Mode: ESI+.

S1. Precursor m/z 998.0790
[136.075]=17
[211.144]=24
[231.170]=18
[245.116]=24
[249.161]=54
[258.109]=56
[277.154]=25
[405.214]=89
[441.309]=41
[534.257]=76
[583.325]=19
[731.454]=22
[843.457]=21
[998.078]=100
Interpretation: Not annotated. Observed at 5.0 min.

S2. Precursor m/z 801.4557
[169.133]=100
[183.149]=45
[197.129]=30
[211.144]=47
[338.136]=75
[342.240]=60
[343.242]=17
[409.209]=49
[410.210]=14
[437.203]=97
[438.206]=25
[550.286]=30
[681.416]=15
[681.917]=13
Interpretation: Not annotated. Observed at 5.1 min.

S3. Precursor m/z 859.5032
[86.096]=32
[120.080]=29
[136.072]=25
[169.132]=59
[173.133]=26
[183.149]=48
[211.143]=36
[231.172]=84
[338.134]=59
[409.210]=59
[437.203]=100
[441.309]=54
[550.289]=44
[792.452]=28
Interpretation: By mass alone: 173.133 C13H17+, 120.080 C8H10N+, 86.096 C5H12N+. Commonly read as 120.080 (phenylalanine immonium), 86.096 (leucine or isoleucine immonium), though other structures fit. Observed at 5.2 min.

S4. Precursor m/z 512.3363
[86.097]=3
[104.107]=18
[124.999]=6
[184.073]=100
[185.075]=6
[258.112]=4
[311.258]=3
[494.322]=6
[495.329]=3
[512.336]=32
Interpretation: A weak lead: LPC 16:0;O, C24H50NO8P, [M+H]+. Estimated probability 0.98. Observed at 5.9 min.
Annotated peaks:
- 104.107 C5H14NO+
- 124.999 C2H6O4P+
- 184.073 C5H15NO4P+
- 494.322 C24H49NO7P+ (loss of H2O)
- 512.336 C24H51NO8P+ precursor

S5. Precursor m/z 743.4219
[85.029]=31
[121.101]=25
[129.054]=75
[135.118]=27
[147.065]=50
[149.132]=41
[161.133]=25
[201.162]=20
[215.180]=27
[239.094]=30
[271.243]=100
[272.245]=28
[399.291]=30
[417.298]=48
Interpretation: Ion C38H63O14+, likely [M+H]+ of C38H62O14; structure open. Class: Prenol lipids. Estimated probability 0.76. Observed at 5.7 min.
Annotated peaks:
- 85.029 C4H5O2+
- 121.101 C9H13+
- 129.054 C6H9O3+
- 135.118 C10H15+
- 147.065 C6H11O4+
- 149.132 C11H17+
- 161.133 C12H17+
- 215.180 C16H23+
- 271.243 C20H31+
- 399.291 C26H39O3+
- 417.298 C26H41O4+

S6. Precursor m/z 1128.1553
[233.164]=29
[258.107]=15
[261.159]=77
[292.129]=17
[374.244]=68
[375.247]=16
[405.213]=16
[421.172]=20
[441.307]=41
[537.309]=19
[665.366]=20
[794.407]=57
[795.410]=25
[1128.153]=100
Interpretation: Not annotated. Observed at 5.3 min.

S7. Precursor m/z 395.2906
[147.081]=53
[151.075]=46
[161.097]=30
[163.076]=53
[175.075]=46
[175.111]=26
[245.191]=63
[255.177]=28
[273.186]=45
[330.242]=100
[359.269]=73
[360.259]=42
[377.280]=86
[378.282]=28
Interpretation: Best ion formula, uncertain: C22H39N2O4+. The call may need more than this one scan. Estimated probability 0.58. Observed at 5.3 min.
Annotated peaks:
- 147.081 C10H11O+
- 151.075 C9H11O2+
- 163.076 C10H11O2+
- 175.075 C11H11O2+
- 175.111 C12H15O+
- 245.191 C17H25O+
- 330.242 C21H32NO2+ (loss of CH7NO2)
- 359.269 C22H35N2O2+ (loss of 2 H2O)
- 377.280 C22H37N2O3+ (loss of H2O)

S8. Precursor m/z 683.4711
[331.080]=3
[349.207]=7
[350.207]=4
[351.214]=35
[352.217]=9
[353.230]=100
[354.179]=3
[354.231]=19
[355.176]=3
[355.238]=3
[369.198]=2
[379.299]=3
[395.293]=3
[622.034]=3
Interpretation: Best ion formula, uncertain: C36H68NaO10+. Estimated probability 0.52. Observed at 5.3 min.

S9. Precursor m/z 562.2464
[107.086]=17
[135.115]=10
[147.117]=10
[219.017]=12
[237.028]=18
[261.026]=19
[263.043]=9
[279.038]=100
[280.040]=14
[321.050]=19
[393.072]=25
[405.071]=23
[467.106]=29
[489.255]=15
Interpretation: By mass alone: 147.117 C11H15+, 107.086 C8H11+. Observed at 5.0 min.

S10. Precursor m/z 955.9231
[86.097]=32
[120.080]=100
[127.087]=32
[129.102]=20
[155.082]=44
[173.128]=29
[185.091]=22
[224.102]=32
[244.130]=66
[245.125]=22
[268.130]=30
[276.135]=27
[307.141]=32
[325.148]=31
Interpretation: By mass alone: 155.082 C7H11N2O2+, 127.087 C6H11N2O+, 120.080 C8H10N+, 86.097 C5H12N+. Commonly read as 120.080 (phenylalanine immonium), 86.097 (leucine or isoleucine immonium), though other structures fit. Observed at 5.2 min.

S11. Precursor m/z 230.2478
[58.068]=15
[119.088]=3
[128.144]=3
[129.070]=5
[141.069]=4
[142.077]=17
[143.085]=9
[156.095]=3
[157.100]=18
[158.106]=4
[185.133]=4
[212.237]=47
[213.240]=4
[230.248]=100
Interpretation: Ion C14H32NO+, likely [M+H]+ of C14H31NO; structure open. Observed at 6.1 min.

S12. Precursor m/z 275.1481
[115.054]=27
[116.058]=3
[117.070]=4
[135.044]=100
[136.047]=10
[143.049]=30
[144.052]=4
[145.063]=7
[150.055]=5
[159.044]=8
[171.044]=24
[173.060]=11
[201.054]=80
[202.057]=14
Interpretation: Best ion formula, uncertain: C16H20NO3+. The selected precursor is its M+1 isotope peak. Estimated probability 0.77. Observed at 5.9 min.

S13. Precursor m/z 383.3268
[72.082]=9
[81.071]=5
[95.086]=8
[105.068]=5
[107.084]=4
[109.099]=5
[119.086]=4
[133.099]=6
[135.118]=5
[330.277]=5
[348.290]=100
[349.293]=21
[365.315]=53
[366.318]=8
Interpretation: Ion C22H43N2O3+, likely [M+H]+ of C22H42N2O3; structure open. Estimated probability 0.84. Observed at 5.4 min.
Annotated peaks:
- 81.071 C6H9+
- 95.086 C7H11+
- 107.084 C8H11+
- 119.086 C9H11+
- 348.290 C22H38NO2+ (loss of H2O + NH3)
- 365.315 C22H41N2O2+ (loss of H2O)

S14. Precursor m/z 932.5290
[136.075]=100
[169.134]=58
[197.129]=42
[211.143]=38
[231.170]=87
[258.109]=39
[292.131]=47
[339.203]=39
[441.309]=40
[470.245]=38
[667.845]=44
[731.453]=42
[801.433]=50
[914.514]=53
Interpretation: Precursor loses H2O to 914.514. By mass alone: 169.134 C9H17N2O+. Observed at 5.5 min.

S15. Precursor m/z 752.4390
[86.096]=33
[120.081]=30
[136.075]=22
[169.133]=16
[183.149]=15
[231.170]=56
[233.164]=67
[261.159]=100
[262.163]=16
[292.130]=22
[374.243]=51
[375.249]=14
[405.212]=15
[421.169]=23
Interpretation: By mass alone: 120.081 C8H10N+, 86.096 C5H12N+. Commonly read as 120.081 (phenylalanine immonium), 86.096 (leucine or isoleucine immonium), though other structures fit. Observed at 5.3 min.

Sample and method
Source given for the study: food metagenome
MS platform: maXis
Preparation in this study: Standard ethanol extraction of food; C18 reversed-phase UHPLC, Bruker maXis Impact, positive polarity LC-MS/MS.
Study design: Untargeted metabolomics of a plate of diverse complex foods from the Global FoodOmics project, extracted with ethanol. The runs cover many different foods with no controlled comparison, plus solvent blanks and a standard mix.
Method: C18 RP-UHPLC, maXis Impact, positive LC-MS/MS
Material: Egg_roll_with_chicken_or_turkey
Extract: ethanol
Dataset: GFOP - Food - Plate13 complex
